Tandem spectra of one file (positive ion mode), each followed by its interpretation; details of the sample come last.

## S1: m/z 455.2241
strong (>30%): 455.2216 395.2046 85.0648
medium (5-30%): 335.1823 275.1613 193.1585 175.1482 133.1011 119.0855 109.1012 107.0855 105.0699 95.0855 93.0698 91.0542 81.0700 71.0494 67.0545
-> Losses from the precursor: C2H4O2 to 395.2046, C6H12O6 to 275.1613. Low-mass fragments fit 119.0855 C9H11+, 109.1012 C8H13+, 107.0855 C8H11+, 105.0699 C8H9+, 95.0855 C7H11+, 93.0698 C7H9+, 91.0542 C7H7+, 85.0648 C5H9O+, 81.0700 C6H9+, 71.0494 C4H7O+, 67.0545 C5H7+. Commonly read as 91.0542 (benzyl or tropylium), though other structures fit. Formula candidates: C27H35O4S+ 0.24. Elutes at 4.7 min.

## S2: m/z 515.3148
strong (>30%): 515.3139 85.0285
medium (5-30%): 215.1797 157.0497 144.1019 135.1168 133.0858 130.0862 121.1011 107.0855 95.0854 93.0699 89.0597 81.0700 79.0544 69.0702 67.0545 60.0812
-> Formula candidates: C26H47N2O6S+ 0.64. Assuming C26H47N2O6S+: peaks explained: 215.1797 C16H23+, 157.0497 C7H9O4+, 144.1019 C7H14NO2+, 135.1168 C10H15+, 130.0862 C6H12NO2+, 121.1011 C9H13+, 107.0855 C8H11+, 95.0854 C7H11+, 93.0699 C7H9+, 85.0285 C4H5O2+, 81.0700 C6H9+, 79.0544 C6H7+, 69.0702 C5H9+, 67.0545 C5H7+, 60.0812 C3H10N+. Elutes at 4.8 min.

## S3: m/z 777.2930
strong (>30%): 133.0859 89.0597 [C4H9O2+] 87.0440 [C4H7O2+] 81.0337 [C5H5O+]
medium (5-30%): 777.2952 [C36H50NaO17+ precursor] 239.1635 [C14H23O3+] 237.0753 [C12H13O5+] 213.1482 [C12H21O3+] 193.0494 [C10H9O4+] 131.0854 [C10H11+] 105.0696 [C8H9+] 95.0854 [C7H11+] 95.0489 [C6H7O+] 93.0697 [C7H9+] 91.0541 [C7H7+] 81.0699 [C6H9+] 79.0543 [C6H7+] 73.0285 [C3H5O2+]
-> Tentative composition C36H50NaO17+. Another ion of the same compound would help confirm this. Elutes at 4.8 min.

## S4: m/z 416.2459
strong (>30%): 288.1258 [C13H22NO4S+ (loss of C8H16O)] 242.1207 [C12H20NO2S+ (loss of C9H18O3)] 230.1209 [C11H20NO2S+ (loss of C10H18O3)] 89.0597
medium (5-30%): 270.1155 [C13H20NO3S+ (loss of C8H18O2)] 260.0945 [C11H18NO4S+ (loss of C10H20O)] 231.1237 224.1104 [C12H18NOS+ (loss of C9H20O4)] 216.1056 [C10H18NO2S+] 184.1155 [C10H18NS+] 143.1067 [C8H15O2+] 133.0859 73.0286 [C3H5O2+]
weak (<5%): 244.1365 [C12H22NO2S+ (loss of C9H16O3)] 158.0997 119.0852 95.0854 81.0700
-> Tentative composition C21H38NO5S+. A better scan would help confirm this. Elutes at 4.8 min.

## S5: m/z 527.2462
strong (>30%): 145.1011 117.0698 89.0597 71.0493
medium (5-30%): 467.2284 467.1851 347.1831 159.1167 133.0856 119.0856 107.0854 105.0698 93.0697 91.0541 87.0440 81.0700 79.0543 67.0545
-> Losses from the precursor: C6H12O6 to 347.1831. Low-mass fragments fit 159.1167 C12H15+, 145.1011 C11H13+, 119.0856 C9H11+, 117.0698 C9H9+, 107.0854 C8H11+, 105.0698 C8H9+, 93.0697 C7H9+, 91.0541 C7H7+, 89.0597 C4H9O2+, 87.0440 C4H7O2+, 81.0700 C6H9+, 79.0543 C6H7+, 71.0493 C4H7O+, 67.0545 C5H7+. Commonly read as 91.0541 (benzyl or tropylium), 89.0597 (polyethylene glycol unit), though other structures fit. Formula candidates: C24H40NaO11+ 0.39; C26H39O11+ 0.14. Elutes at 4.8 min.

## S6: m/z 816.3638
strong (>30%): 429.1178 [C22H21O9+] 385.0917 [C20H17O8+] 193.0493 [C10H9O4+] 133.0858 89.0597 [C4H9O2+]
medium (5-30%): 473.1454 386.0952 341.0665 [C18H13O7+] 237.0755 [C12H13O5+] 177.1121 [C8H17O4+] 149.0230 [C8H5O3+] 87.0440 [C4H7O2+] 83.0493 [C5H7O+] 81.0335 [C5H5O+] 79.0544 [C6H7+]
weak (<5%): 447.3471 [C28H47O4+] 359.0758 [C18H15O8+] 281.1013 [C14H17O6+]
-> C38H58NO18+; most likely C38H54O18 as [M+NH4]+. No structure assigned. Elutes at 4.8 min.

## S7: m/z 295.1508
strong (>30%): 295.1509 [C14H24NaO5+ precursor]
medium (5-30%): 289.1317 271.1212 235.1305 [C12H20NaO3+ (loss of C2H4O2)] 153.1273 [C10H17O+ (loss of C4H7NaO4)] 143.1065 [C8H15O2+ (loss of C6H9NaO3)] 111.1168 [C8H15+ (loss of C6H9NaO5)] 109.1012 [C8H13+ (loss of C6H11NaO5)] 85.0285 [C4H5O2+] 69.0702 [C5H9+]
weak (<5%): 272.1242 175.1094 [C10H16NaO+ (loss of C4H8O4)] 135.1166 [C10H15+ (loss of C4H9NaO5)] 107.0854 [C8H11+ (loss of C6H13NaO5)] 95.0856 [C7H11+] 93.0699 [C7H9+] 83.0105 [C2H4NaO2+] 81.0700 [C6H9+]
-> C14H24NaO5+; most likely C14H24O5 as [M+Na]+. No structure assigned. Elutes at 4.8 min.

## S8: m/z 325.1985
strong (>30%): 325.1974 [C16H30NaO5+ precursor] 85.0284 [C4H5O2+]
medium (5-30%): 299.1333 290.1296 281.1239 133.0646 [C9H9O+ (loss of C7H21NaO4)] 121.1012 [C9H13+] 81.0700 [C6H9+] 60.0812
weak (<5%): 272.1183 135.1165 [C10H15+ (loss of C6H15NaO5)] 121.0647 [C8H9O+] 95.0857 [C7H11+] 93.0696 [C7H9+] 86.0963 84.9597 79.0543 [C6H7+] 67.0545 [C5H7+]
-> C16H30NaO5+; most likely C16H30O5 as [M+Na]+. No structure assigned. A better scan would help confirm this. Elutes at 4.8 min.

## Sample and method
Organism or sample type: Homo sapiens
Instrument: Q Exactive
Study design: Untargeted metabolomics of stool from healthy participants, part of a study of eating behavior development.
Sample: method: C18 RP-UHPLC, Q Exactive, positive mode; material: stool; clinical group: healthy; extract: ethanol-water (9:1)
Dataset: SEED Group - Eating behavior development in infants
Keywords: Metabolomics
